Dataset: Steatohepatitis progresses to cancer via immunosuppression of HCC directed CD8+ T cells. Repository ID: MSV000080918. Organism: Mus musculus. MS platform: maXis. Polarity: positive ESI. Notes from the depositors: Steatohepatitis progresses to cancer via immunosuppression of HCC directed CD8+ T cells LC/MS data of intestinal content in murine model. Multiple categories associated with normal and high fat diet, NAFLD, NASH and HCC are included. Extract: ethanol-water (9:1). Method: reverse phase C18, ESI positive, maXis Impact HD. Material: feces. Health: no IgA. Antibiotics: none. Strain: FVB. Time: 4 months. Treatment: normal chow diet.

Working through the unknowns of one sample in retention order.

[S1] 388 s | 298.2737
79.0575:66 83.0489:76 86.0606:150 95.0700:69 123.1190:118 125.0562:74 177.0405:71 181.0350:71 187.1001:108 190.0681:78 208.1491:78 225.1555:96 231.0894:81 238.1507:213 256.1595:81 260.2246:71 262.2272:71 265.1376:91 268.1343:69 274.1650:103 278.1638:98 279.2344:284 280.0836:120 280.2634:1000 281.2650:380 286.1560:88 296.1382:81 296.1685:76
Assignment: The ion is C18H36NO2+.

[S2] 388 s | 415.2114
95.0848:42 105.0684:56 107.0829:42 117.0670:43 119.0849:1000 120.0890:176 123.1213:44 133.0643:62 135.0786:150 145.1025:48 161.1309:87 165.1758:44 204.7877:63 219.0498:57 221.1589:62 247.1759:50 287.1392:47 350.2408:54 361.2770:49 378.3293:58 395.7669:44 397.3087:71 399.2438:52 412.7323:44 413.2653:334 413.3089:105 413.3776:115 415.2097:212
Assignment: C24H31O6+; most likely C24H30O6 as [M+H]+. No structure assigned.
Peak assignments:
  95.0848 = C7H11+
  119.0849 = C9H11+
  133.0643 = C9H9O+
  415.2097 = precursor

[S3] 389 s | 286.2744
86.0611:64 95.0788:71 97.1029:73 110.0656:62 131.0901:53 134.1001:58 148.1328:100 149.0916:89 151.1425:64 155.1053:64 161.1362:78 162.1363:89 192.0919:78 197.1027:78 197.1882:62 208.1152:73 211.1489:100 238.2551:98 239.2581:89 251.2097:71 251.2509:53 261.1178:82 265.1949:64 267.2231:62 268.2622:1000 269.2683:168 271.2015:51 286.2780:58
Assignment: The ion is C17H36NO2+.

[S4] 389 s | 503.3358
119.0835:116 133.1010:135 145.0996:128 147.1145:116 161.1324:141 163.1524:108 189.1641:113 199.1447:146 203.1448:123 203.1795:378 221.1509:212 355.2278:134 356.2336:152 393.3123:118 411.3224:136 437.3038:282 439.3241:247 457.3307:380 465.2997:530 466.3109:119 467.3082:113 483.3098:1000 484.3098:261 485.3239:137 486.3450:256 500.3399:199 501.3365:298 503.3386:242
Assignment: C30H47O6+; most likely C30H46O6 as [M+H]+. No structure assigned.

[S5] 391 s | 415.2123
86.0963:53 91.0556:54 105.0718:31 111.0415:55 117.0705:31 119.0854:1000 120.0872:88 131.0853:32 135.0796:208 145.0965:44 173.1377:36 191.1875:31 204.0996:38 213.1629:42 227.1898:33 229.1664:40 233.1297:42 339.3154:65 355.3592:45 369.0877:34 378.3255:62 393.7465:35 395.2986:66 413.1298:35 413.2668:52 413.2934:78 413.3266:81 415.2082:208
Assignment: Ion formula probably C24H31O6+.
Chance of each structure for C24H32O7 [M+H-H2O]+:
  COCC(Cc1ccc(OC)c(OC)c1)C(COC)Cc1cc(OC)c2c(c1)OCO2: 0.10
  not listed: 0.90
Peak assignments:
  119.0854 = C9H11+
  135.0796 = C9H11O+
  213.1629 = C16H21+
  415.2082 = precursor

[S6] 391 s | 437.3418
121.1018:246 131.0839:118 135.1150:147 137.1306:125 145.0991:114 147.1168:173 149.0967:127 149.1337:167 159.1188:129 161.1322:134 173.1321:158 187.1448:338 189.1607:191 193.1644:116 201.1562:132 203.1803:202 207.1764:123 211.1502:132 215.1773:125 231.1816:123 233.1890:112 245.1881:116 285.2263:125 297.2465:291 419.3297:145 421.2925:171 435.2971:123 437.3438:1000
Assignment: Ion formula probably C30H45O2+.

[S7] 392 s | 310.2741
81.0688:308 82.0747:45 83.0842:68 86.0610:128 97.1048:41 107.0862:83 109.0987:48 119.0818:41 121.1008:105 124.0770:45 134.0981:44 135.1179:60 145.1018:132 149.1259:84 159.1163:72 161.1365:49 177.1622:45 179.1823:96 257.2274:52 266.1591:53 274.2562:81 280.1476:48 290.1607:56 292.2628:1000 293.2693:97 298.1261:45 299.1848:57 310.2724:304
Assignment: The ion is C19H36NO2+. This scan alone may not settle the call.
Peak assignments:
  86.0610 = C4H8NO+
  107.0862 = C8H11+
  121.1008 = C9H13+
  145.1018 = C11H13+
  159.1163 = C12H15+
  257.2274 = C19H29+ (2 H2O + NH3 lost)
  292.2628 = C19H34NO+ (H2O lost)
  310.2724 = precursor

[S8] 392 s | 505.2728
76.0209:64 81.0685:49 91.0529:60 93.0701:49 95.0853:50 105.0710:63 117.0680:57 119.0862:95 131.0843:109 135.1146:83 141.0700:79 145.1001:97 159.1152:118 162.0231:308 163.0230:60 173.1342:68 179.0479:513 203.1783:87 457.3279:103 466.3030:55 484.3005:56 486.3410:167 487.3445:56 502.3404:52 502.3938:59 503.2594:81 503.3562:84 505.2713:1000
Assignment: Fragments with one fitting formula: 141.0700 C11H9+, 119.0862 C9H11+, 95.0853 C7H11+, 93.0701 C7H9+. Formula: undetermined. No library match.
